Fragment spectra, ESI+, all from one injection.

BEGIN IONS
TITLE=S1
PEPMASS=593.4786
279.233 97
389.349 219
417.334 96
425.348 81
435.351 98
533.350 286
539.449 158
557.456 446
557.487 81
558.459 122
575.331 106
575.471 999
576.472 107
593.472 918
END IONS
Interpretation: Mass differences fit H2O to 575.471, 2 H2O to 557.456, 3 H2O to 539.449. RT 118 s.

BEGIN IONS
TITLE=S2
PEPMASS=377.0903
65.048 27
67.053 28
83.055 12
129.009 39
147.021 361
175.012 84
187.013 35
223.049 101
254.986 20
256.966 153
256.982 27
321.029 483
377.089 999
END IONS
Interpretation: Reads as iron adduct ion (FeC17H23NO5+). RT 129 s.

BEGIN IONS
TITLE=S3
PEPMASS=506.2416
129.010 12
147.021 126 C5H8O3P+
165.030 14
175.015 24
241.062 27
254.983 11
321.029 404 C11H15O7P2+
335.184 12
347.081 10
377.091 999 C15H23O7P2+
431.796 11
433.154 449 C19H31O7P2+
489.216 870 C23H39O7P2+
506.243 160 C23H42NO7P2+ precursor
END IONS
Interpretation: Likely formula C23H38O7P2 ([M+NH4]+, ion C23H42NO7P2+). RT 127 s.
Ranked candidates for C23H38O7P2 [M+NH4]+: 0.18 CC(C)(C)c1cc(C(C)(C)C)c(OP2OCC3(CO2)COP(=O)(O)OC3)c(C(C)(C)C)c1 (in silico); 0.82 something else

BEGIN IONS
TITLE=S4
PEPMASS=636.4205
166.060 10
184.074 335 C5H15NO4P+
441.991 58
455.139 30
455.174 13
495.368 14 C29H51O6+
553.124 10
576.291 15
592.312 10
618.004 44
618.019 10
618.347 35
618.396 10
636.423 999 C32H63NO9P+ precursor
END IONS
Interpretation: Tentative composition C32H63NO9P+. A better scan would help confirm this. RT 128 s.
Ranked candidates for C32H63NO9P [M]+: 0.18 CCCCCCCCCCCCCCCC(=O)OCCC(COP(=O)(O)OCC[N+](C)(C)C)OC(=O)CCCCCC=O; 0.06 CCCCCC=CCC=CCCCCCCCCCC(=O)OCC(COP(=O)(O)OCC[N+](C)(C)C)OCOCCOC; 0.76 something else

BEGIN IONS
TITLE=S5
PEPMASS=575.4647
279.230 75 C18H31O2+
305.245 17
389.343 23 C26H45O2+
445.367 22 C29H49O3+
461.356 28
513.215 21
515.214 17
515.232 52
534.363 21
539.444 77 C36H59O3+
557.351 18
557.457 286 C36H61O4+
573.587 16
575.467 999 C36H63O5+ precursor
END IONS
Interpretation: Tentative composition C36H63O5+. RT 113 s.

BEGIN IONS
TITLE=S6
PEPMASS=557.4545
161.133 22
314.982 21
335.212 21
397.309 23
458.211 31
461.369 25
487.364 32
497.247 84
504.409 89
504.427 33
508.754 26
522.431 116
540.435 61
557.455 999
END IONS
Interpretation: Tentative composition C36H61O4+. A better scan would help confirm this. RT 112 s.

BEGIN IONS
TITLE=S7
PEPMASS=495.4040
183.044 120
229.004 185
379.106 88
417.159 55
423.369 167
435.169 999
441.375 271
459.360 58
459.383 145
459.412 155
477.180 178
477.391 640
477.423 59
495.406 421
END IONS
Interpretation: Ion formula C30H55O5+; adduct and structure open. A better scan would help confirm this. RT 117 s.

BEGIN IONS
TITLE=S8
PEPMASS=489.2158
117.011 18
129.008 15
147.020 156 C5H8O3P+
165.031 18
175.015 44 C6H8O4P+
241.061 28
321.029 479 C11H15O7P2+
347.079 15
377.093 999 C15H23O7P2+
433.155 354 C19H31O7P2+
489.218 443 C23H39O7P2+ precursor
END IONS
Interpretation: Tentative composition C23H39O7P2+. This ion alone may not settle the call. RT 126 s.

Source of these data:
Source given for the study: Homo sapiens/Rattus norvegicus
Run details: method: QTOF positive mode
Dataset: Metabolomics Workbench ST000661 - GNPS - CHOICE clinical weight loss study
